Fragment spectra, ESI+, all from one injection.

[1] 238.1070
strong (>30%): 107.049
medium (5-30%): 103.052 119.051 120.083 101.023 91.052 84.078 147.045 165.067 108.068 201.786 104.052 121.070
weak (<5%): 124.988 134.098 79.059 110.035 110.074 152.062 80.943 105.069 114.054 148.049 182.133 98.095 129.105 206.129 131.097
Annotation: Tentative composition C12H16NO4+. (p = 0.80). tR 0.7 min.
Peak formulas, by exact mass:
- 98.095 C6H12N+
- 101.023 C4H5O3+
- 105.069 C8H9+
- 107.049 C7H7O+
- 114.054 C5H8NO2+
- 147.045 C9H7O2+ (loss of C3H9NO2)

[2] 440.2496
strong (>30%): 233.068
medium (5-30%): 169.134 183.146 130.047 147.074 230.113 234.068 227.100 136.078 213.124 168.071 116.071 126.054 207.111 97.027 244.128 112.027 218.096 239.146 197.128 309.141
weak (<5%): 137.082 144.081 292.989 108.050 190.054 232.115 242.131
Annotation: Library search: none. No confident formula. Fragments with one fitting formula: 169.134 C9H17N2O+, 116.071 C5H10NO2+. tR 0.7 min.

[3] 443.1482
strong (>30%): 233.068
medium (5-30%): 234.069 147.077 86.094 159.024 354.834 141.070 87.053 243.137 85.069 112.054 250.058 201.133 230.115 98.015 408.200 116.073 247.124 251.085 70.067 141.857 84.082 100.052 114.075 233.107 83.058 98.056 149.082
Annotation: Likely Pyocyanin, C[n+]1c2ccccc2nc2c([O-])cccc21 (C13H10N2O, [2M+Na]+). Likely class: Diazanaphthalenes. Another ion of the same compound would help confirm this. (p = 0.83). tR 0.8 min.
Peak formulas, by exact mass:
- 70.067 C4H8N+
- 83.058 C2H8N2Na+
- 84.082 C5H10N+
- 141.070 C11H9+
- 149.082 C7H9N4+
- 233.068 C13H10N2NaO+
- 247.124 C17H15N2+
- 250.058 C12H9N3NaO2+

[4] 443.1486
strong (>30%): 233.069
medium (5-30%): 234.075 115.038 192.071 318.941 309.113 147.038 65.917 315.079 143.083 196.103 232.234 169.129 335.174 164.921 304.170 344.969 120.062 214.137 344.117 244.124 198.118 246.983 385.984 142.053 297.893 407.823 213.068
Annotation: Likely Pyocyanin, C[n+]1c2ccccc2nc2c([O-])cccc21 (C13H10N2O, [2M+Na]+). Another ion of the same compound would help confirm this. (p = 0.77). tR 2.7 min.
Peak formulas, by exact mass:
- 233.069 C13H10N2NaO+

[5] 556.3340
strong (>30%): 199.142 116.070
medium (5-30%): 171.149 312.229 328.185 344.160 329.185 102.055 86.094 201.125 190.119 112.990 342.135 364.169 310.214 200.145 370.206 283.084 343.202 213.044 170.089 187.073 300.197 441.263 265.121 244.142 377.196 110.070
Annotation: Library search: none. No confident formula. Fragments with one fitting formula: 116.070 C5H10NO2+, 102.055 C4H8NO2+. tR 3.6 min.

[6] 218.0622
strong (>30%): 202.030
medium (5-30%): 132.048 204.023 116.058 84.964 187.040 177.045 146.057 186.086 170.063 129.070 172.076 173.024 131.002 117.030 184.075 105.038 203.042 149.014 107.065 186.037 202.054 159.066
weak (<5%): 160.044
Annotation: Tentative composition C12H12NOS+. A better scan would help confirm this. Much of the strong signal is not assigned to this ion. tR 3.9 min.

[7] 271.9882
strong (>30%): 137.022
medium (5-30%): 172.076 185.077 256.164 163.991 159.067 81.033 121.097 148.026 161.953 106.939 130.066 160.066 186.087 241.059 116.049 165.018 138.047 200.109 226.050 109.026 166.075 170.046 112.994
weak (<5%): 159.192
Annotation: [M+H]+ of C11H7Cl2NO3; best candidate, uncertain: Pyoluteorin, O=C(c1cc(Cl)c(Cl)[nH]1)c1c(O)cccc1O. Much of the strong signal is not assigned to this ion. tR 4.7 min.

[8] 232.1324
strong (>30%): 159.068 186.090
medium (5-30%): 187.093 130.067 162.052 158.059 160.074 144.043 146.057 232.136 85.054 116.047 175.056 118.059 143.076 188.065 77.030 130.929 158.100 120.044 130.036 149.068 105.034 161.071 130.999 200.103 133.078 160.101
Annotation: Tentative composition C14H18NO2+. tR 4.7 min.

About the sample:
Organism listed for the study: Homo sapiens
Mass spectrometer: maXis
Preparation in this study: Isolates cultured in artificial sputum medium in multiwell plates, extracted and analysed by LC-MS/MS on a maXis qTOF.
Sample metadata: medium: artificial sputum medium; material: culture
Study: CF Strains ASM Media
MassIVE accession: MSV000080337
